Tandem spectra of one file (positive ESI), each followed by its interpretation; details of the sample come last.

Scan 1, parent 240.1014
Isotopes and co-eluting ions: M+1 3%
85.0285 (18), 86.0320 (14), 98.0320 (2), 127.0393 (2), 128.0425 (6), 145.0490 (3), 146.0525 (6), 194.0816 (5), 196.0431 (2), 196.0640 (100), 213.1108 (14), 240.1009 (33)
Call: Fragments with one fitting formula: 85.0285 C4H5O2+. Candidate ion formulas, none certain: C7H18N3O4S+ (44% of fragment height). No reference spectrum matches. Eluted at 380 s. Collision energy 30.

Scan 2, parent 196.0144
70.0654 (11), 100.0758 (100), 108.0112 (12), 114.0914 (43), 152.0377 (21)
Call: No confident formula. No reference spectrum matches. The spectrum may be mixed. Eluted at 381 s. Collision energy 30.

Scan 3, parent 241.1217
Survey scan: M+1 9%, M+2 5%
196.0639 (100, C6H14NO4S+ (loss of C2H7N))
Call: Composition C8H21N2O4S+; not identified further. This scan alone may not settle the call. Confidence 0.92. Eluted at 381 s. Collision energy 30.

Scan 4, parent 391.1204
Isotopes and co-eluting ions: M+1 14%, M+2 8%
196.0639 (100, C6H14NO4S+ (loss of C6H13NO4S))
Call: [2M+H]+ of C6H13NO4S, probably MES, O=S(=O)(O)CCN1CCOCC1. Another ion of the same compound would help confirm this. Confidence 0.87. Eluted at 381 s. Collision energy 30.

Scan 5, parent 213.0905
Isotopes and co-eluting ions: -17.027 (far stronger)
70.0037 (6), 70.0652 (23, C4H8N+ (loss of C2H9NO4S)), 100.1372 (5), 141.0011 (6), 158.0264 (6), 196.0641 (100, C6H14NO4S+ (loss of NH3))
Call: Best ion formula, uncertain: C6H17N2O4S+. Confidence 0.84. Eluted at 382 s. Collision energy 30.
Chance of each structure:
MES, O=S(=O)(O)CCN1CCOCC1 as [M+NH4]+: 0.30
NCCC(O)CNCCS(=O)(=O)O as [M+H]+ (in silico): 0.05
NCCCNCC(O)CS(=O)(=O)O as [M+H]+ (in silico): 0.04
NCCN(CCO)CCS(=O)(=O)O as [M+H]+ (in silico): 0.03
something else: 0.58

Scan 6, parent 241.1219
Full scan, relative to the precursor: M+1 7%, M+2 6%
196.0641 (100, C6H14NO4S+ (loss of C2H7N))
Call: Composition C8H21N2O4S+; not identified further. This scan alone may not settle the call. Confidence 0.92. Eluted at 384 s. Collision energy 30.

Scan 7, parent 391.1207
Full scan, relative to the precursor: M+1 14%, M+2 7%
196.0640 (100, C6H14NO4S+ (loss of C6H13NO4S))
Call: [2M+H]+ of C6H13NO4S, probably MES, O=S(=O)(O)CCN1CCOCC1. Another ion of the same compound would help confirm this. Confidence 0.88. Eluted at 385 s. Collision energy 30.

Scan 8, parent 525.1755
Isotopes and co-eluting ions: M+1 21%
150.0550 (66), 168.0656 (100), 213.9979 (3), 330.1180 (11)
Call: Fragments with one fitting formula: 168.0656 C8H10NO3+. Candidate ion formulas, none certain: C20H33N2O12S+ (100% of fragment height). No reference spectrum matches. Eluted at 385 s. Collision energy 30.

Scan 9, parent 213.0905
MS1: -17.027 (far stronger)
57.0714 (4), 70.0652 (68, C4H8N+ (loss of C2H9NO4S)), 109.0286 (5, C6H5O2+ (loss of H12N2O2S)), 112.0866 (14), 127.0389 (7), 141.0003 (5), 195.1136 (4), 196.0640 (100, C6H14NO4S+ (loss of NH3)), 213.0896 (6, precursor)
Call: Best ion formula, uncertain: C6H17N2O4S+. Confidence 0.84. Eluted at 386 s. Collision energy 30.
Chance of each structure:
MES, O=S(=O)(O)CCN1CCOCC1 as [M+NH4]+: 0.30
NCCC(O)CNCCS(=O)(=O)O as [M+H]+ (in silico): 0.05
NCCCNCC(O)CS(=O)(=O)O as [M+H]+ (in silico): 0.04
NCCN(CCO)CCS(=O)(=O)O as [M+H]+ (in silico): 0.03
something else: 0.58

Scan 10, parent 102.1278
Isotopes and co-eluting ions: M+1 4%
56.0498 (4), 58.0655 (9, C3H8N+ (loss of C3H8)), 60.0446 (3), 60.0811 (1), 72.0808 (3, C4H10N+ (loss of C2H6)), 74.0237 (2), 74.0601 (2), 74.0965 (17, C4H12N+ (loss of C2H4)), 84.0445 (1), 85.0284 (4), 102.1278 (100, precursor)
Call: [M+H]+ of C6H15N; best candidate, uncertain: Triethylamine, CCN(CC)CC. Likely class: Organonitrogen compounds. Confidence 0.69. Eluted at 387 s. Collision energy 30.
Chance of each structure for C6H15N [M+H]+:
Triethylamine, CCN(CC)CC: 0.69
hexylamine, CCCCCCN: 0.05
something else: 0.26

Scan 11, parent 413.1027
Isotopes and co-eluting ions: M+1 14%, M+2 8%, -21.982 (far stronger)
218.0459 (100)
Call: Tentatively MES, O=S(=O)(O)CCN1CCOCC1 or a related isomer (C6H13NO4S, [2M+Na]+). Another ion of the same compound would help confirm this. Confidence 0.63. Eluted at 387 s. Collision energy 30.

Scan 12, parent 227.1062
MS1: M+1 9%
61.0109 (2), 196.0639 (100, C6H14NO4S+ (loss of CH5N))
Call: [M+NH4]+ of C7H15NO4S; best candidate, uncertain: 3[N-Morpholino]propane sulfonic acid, O=S(=O)(O)CCCN1CCOCC1. Another ion of the same compound would help confirm this. Confidence 0.52. Eluted at 387 s. Collision energy 30.

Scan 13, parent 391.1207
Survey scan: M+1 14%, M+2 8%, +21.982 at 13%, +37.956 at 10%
196.0640 (100, C6H14NO4S+ (loss of C6H13NO4S))
Call: [2M+H]+ of C6H13NO4S, probably MES, O=S(=O)(O)CCN1CCOCC1. Another ion of the same compound would help confirm this. Confidence 0.88. Eluted at 388 s. Collision energy 30.

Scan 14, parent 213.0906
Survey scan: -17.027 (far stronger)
70.0652 (100, C4H8N+ (loss of C2H9NO4S)), 95.0492 (3), 112.0871 (18), 127.0388 (3), 141.0003 (12), 154.0861 (5), 158.0269 (3), 166.0977 (3), 167.1014 (20), 196.0638 (43, C6H14NO4S+ (loss of NH3))
Call: Best ion formula, uncertain: C6H17N2O4S+. This scan alone may not settle the call. Confidence 0.83. Eluted at 389 s. Collision energy 30.
Chance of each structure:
MES, O=S(=O)(O)CCN1CCOCC1 as [M+NH4]+: 0.26
NCCC(O)CNCCS(=O)(=O)O as [M+H]+ (in silico): 0.03
NCCCNCC(O)CS(=O)(=O)O as [M+H]+ (in silico): 0.03
something else: 0.68

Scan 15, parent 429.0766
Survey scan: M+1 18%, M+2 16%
234.0199 (100, C6H13KNO4S+ (loss of C6H13NO4S)), 252.0548 (2)
Call: Best ion formula, uncertain: C12H26KN2O8S2+. Another ion of the same compound would help confirm this. Confidence 0.84. Eluted at 389 s. Collision energy 30.

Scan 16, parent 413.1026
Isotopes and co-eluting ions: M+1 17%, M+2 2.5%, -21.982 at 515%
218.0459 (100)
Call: Tentatively MES, O=S(=O)(O)CCN1CCOCC1 or a related isomer (C6H13NO4S, [2M+Na]+). Another ion of the same compound would help confirm this. Confidence 0.69. Eluted at 391 s. Collision energy 30.

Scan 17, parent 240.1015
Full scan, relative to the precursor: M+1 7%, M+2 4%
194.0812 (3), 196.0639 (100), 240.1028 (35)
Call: Candidate ion formulas, none certain: C7H18N3O4S+ (54% of fragment height). The first would be C7H17N3O4S as [M+H]+. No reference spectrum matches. Eluted at 391 s. Collision energy 30.

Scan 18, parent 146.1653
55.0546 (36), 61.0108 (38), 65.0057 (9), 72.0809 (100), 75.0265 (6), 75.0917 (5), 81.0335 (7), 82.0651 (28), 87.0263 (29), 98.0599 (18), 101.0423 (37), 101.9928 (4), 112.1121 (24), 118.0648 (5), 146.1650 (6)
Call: [M+H]+ of C7H19N3; probably spermidine, NCCCCNCCCN or a near isomer. The spectrum may be mixed. Eluted at 391 s. Collision energy 30.

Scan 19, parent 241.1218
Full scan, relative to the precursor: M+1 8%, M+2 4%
196.0640 (100, C6H14NO4S+ (loss of C2H7N))
Call: Composition C8H21N2O4S+; not identified further. This scan alone may not settle the call. Confidence 0.92. Eluted at 391 s. Collision energy 30.

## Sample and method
Sample origin: Arabidopsis thaliana
MS platform: Thermo Q Exactive HF hybrid Orbitrap
Method: HILIC amide, positive mode
Material: plant tissue
Dataset: Arabidopsis Nit1 knockout metabolomics
